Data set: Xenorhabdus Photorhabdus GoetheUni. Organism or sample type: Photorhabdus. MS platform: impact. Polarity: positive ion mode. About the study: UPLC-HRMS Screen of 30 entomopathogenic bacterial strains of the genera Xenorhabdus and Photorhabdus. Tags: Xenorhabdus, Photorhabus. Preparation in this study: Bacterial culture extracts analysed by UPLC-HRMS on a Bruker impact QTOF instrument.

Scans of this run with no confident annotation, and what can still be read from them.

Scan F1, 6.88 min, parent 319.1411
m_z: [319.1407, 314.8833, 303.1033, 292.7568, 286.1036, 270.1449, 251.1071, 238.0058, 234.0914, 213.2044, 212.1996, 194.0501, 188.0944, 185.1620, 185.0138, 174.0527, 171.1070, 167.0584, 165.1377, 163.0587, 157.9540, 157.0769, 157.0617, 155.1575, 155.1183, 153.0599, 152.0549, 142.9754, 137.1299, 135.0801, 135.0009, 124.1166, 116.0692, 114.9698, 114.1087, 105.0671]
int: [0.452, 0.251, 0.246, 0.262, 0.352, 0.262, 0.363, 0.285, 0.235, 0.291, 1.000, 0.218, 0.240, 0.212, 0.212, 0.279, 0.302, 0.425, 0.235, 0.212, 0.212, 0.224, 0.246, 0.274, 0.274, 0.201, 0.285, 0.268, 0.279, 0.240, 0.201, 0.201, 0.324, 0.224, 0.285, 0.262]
Fragments with one fitting formula: 165.1377 C10H17N2+, 155.1183 C8H15N2O+, 116.0692 C5H10NO2+. No confident formula. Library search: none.

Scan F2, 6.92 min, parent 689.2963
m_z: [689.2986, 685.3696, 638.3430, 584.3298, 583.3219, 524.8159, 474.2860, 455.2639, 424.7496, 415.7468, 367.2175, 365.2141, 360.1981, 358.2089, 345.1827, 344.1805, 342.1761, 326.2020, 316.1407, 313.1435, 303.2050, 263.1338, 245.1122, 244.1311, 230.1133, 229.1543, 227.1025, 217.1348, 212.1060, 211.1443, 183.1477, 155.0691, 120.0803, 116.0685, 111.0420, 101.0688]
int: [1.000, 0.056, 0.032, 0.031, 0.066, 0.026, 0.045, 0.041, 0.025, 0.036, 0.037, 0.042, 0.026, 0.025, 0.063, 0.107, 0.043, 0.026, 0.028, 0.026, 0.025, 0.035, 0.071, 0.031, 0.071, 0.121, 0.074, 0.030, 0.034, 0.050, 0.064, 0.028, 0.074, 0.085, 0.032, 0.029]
Fragments with one fitting formula: 120.0803 C8H10N+, 116.0685 C5H10NO2+, 101.0688 C4H9N2O+. Often a marker: 120.0803 (phenylalanine immonium); isomers are possible. No confident formula. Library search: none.

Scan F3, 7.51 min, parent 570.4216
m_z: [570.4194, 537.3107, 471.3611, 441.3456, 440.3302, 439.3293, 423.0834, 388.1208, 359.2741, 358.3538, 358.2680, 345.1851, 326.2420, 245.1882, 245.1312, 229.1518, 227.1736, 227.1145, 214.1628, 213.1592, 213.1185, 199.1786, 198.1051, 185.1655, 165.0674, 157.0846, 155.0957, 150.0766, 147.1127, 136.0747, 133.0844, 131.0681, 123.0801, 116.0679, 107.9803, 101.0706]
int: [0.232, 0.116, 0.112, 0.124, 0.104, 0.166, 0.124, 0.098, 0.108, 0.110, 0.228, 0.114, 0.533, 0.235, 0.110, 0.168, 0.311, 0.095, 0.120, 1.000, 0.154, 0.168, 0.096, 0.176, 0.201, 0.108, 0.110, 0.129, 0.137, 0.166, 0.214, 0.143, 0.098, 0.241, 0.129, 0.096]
Fragments with one fitting formula: 116.0679 C5H10NO2+, 101.0706 C4H9N2O+. Tentative formulas, best first: C34H56N3O4+, score 0.11. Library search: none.

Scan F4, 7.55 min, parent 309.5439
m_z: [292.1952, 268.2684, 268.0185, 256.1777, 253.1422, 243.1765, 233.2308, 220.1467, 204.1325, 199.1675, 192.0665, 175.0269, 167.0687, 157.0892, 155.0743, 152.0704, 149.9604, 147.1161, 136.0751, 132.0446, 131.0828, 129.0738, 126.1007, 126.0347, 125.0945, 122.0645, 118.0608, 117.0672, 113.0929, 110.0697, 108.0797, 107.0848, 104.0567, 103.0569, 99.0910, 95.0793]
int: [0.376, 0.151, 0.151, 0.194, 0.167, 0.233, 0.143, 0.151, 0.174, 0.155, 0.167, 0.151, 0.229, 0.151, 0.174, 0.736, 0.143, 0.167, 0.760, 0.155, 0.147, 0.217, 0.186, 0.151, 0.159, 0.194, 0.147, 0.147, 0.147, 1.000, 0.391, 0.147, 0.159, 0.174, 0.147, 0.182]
Fragments with one fitting formula: 99.0910 C5H11N2+. No confident formula. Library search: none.

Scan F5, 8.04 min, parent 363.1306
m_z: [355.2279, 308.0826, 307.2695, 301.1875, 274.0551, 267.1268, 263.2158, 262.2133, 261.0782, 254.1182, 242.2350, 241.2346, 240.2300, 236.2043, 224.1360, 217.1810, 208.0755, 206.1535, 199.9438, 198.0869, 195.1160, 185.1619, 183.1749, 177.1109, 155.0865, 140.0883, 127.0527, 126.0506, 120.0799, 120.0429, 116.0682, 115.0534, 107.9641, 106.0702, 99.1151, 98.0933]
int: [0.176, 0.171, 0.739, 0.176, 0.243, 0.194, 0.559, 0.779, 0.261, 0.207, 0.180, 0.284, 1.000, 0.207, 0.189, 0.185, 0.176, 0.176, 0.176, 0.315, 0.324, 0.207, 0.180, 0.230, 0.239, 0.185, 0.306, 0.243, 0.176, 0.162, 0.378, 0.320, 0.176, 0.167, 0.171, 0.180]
Fragments with one fitting formula: 116.0682 C5H10NO2+, 99.1151 C7H15+. No confident formula. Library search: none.

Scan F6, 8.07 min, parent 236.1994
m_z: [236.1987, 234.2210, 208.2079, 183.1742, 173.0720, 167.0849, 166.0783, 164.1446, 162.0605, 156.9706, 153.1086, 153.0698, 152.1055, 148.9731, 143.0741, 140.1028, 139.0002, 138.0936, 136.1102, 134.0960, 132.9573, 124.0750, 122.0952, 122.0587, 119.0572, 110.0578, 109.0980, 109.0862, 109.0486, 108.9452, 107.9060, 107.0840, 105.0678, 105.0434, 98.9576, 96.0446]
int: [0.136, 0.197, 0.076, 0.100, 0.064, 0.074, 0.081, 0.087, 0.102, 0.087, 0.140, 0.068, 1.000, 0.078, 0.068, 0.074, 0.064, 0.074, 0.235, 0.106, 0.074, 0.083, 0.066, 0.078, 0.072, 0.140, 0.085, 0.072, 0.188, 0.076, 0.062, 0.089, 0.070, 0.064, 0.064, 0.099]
ann: ["C15H26NO+ precursor", null, null, "C12H23O+ loss of C3H3N", null, null, null, null, null, null, null, null, "C9H14NO+ loss of C6H12", null, null, null, null, null, "C9H14N+", "C9H12N+", null, "C7H10NO+", "C8H12N+", "C7H8NO+", null, "C6H8NO+", null, null, null, null, null, "C8H11+", "C8H9+", null, null, "C5H6NO+"]
Ion formula probably C15H26NO+. Confidence 0.66.

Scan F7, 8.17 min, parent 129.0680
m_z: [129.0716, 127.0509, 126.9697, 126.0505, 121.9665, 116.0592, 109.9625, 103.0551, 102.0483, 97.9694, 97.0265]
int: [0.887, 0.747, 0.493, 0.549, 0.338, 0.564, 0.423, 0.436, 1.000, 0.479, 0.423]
Ion formula probably C10H9+. May be an in-source fragment.

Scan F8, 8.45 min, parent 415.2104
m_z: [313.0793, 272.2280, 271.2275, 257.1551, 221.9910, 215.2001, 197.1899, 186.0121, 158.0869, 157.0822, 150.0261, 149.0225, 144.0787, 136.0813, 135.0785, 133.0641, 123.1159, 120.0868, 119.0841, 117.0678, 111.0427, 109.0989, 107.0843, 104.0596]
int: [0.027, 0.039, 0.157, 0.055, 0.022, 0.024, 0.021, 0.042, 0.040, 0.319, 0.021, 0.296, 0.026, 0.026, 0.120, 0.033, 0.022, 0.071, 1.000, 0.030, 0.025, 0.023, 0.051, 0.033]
ann: [null, null, null, null, null, null, null, null, null, null, null, "C8H5O3+", null, null, "C9H11O+", null, null, null, "C9H11+", null, null, null, "C8H11+", null]
Ion C24H31O6+, likely [M+H]+ of C24H30O6; structure open. Confidence 0.80.

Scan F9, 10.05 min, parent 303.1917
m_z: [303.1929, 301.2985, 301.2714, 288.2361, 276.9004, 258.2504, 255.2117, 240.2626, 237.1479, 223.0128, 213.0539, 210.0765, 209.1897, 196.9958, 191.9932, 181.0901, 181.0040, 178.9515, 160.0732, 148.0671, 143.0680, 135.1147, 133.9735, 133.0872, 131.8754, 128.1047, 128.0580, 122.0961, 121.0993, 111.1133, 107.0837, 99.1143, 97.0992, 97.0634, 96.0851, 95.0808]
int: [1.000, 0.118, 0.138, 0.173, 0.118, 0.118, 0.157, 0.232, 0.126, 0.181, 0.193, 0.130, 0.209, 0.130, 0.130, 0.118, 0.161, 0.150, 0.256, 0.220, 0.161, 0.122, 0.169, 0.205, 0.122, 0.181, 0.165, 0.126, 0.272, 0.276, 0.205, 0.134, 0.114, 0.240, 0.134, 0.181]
Composition C17H28NaO3+; not identified further. Another ion of the same compound would help confirm this. Much of the strong signal is not assigned to this ion.

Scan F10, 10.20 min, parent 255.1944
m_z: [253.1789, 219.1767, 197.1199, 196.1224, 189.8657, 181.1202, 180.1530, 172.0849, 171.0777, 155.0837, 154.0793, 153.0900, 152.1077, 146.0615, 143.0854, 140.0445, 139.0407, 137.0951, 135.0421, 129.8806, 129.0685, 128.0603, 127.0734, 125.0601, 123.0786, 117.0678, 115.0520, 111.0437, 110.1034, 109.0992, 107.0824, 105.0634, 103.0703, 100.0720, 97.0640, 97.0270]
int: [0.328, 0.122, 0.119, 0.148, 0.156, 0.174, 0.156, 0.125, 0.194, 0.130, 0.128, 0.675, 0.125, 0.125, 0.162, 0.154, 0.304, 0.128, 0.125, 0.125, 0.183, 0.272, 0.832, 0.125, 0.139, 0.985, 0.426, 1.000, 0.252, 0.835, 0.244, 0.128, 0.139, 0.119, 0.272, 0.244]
ann: [null, null, null, null, null, "C11H17O2+ loss of C4H10O", null, null, null, null, null, "C9H13O2+", null, null, null, null, null, "C9H13O+", null, null, "C10H9+", null, "C7H11O2+", "C7H9O2+", "C8H11O+", "C9H9+", "C9H7+", "C6H7O2+", null, "C8H13+", null, null, null, null, "C6H9O+", "C5H5O2+"]
Ion formula probably C15H27O3+. Confidence 0.83.

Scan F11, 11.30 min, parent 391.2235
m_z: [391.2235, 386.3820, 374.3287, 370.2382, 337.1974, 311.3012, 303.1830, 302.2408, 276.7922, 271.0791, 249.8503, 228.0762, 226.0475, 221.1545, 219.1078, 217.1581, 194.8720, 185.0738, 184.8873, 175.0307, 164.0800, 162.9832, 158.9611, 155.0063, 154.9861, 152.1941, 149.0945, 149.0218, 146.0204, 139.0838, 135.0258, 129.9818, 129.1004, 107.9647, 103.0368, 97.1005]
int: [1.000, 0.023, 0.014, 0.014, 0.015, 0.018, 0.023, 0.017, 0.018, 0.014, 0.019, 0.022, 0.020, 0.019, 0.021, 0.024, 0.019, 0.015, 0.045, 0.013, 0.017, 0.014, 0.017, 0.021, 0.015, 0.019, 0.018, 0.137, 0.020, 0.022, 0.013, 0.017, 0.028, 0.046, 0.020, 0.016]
Fragments with one fitting formula: 103.0368 C4H7O3+, 97.1005 C7H13+. No confident formula. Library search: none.

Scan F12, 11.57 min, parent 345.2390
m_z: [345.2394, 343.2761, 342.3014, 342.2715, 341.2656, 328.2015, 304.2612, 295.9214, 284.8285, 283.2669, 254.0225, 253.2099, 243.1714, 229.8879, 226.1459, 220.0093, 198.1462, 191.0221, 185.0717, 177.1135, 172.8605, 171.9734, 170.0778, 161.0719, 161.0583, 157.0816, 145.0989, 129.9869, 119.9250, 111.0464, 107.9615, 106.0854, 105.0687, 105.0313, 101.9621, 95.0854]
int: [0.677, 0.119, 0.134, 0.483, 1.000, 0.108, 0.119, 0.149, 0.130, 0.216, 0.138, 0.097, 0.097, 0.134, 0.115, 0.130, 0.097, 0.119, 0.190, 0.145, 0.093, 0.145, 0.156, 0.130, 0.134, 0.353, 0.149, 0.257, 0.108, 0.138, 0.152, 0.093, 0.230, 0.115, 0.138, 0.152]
Fragments with one fitting formula: 106.0854 C4H12NO2+, 95.0854 C7H11+. No confident formula. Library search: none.

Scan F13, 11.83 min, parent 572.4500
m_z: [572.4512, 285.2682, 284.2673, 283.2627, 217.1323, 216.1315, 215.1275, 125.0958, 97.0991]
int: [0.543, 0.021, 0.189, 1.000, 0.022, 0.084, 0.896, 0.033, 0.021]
ann: ["C32H62NO7+ precursor", null, null, "C18H35O2+", null, null, "C11H19O4+", null, null]
Ion formula probably C32H62NO7+. Confidence 0.67.
Candidates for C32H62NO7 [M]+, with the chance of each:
CCCCCCCCCCCCCCCC(=O)OCC[N+](C)(CCO)CCOC(=O)CCCCCCCC(=O)O (in silico): 0.14
none of these: 0.86

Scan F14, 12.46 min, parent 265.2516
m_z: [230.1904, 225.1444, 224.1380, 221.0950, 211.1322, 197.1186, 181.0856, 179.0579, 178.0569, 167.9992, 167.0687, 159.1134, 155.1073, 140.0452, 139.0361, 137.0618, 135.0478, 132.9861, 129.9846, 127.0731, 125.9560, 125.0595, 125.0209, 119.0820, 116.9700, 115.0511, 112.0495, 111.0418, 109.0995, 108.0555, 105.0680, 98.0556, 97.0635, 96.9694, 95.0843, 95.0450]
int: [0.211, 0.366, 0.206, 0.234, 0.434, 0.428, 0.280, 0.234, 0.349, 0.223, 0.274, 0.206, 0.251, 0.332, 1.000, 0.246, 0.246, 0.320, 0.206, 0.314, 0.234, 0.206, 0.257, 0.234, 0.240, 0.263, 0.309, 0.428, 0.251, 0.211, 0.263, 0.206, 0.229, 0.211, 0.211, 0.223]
Ion formula probably C18H33O+. Another ion of the same compound would help confirm this. Much of the strong signal is not assigned to this ion.

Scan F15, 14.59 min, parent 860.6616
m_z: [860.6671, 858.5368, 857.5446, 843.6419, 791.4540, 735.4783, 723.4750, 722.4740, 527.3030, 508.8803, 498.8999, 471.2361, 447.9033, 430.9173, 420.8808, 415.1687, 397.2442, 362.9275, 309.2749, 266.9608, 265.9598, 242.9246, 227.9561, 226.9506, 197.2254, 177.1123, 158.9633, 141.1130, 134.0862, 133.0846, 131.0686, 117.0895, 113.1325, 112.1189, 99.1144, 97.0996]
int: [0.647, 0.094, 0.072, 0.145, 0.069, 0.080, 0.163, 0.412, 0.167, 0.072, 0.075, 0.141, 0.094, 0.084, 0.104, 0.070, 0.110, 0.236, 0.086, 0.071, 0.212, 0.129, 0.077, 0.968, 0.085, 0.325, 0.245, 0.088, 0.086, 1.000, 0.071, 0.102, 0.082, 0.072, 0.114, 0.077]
Fragments with one fitting formula: 113.1325 C8H17+, 99.1144 C7H15+, 97.0996 C7H13+. No confident formula. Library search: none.

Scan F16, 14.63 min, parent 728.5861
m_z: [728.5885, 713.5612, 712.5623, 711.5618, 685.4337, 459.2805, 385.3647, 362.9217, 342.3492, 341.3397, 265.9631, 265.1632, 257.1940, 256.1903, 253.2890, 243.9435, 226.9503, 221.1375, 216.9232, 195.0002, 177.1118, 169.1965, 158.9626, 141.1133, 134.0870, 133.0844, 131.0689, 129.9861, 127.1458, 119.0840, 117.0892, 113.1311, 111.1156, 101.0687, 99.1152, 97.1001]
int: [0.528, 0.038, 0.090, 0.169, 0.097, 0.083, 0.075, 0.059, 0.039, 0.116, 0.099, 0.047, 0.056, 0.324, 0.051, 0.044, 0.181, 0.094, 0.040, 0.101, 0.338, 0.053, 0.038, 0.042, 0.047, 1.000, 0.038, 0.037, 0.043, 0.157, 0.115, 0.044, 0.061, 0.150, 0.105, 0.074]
ann: ["C38H82NO11+ precursor", null, null, "C38H79O11+ loss of NH3", null, "C20H43O11+", "C24H49O3+", null, null, "C22H45O2+", null, "C12H25O6+", null, "C14H26NO3+", "C18H37+", null, null, null, null, null, null, null, null, null, null, null, null, null, "C9H19+", "C9H11+", "C6H13O2+", "C8H17+", "C8H15+", null, "C7H15+", "C7H13+"]
Ion formula probably C38H82NO11+. Confidence 0.75.
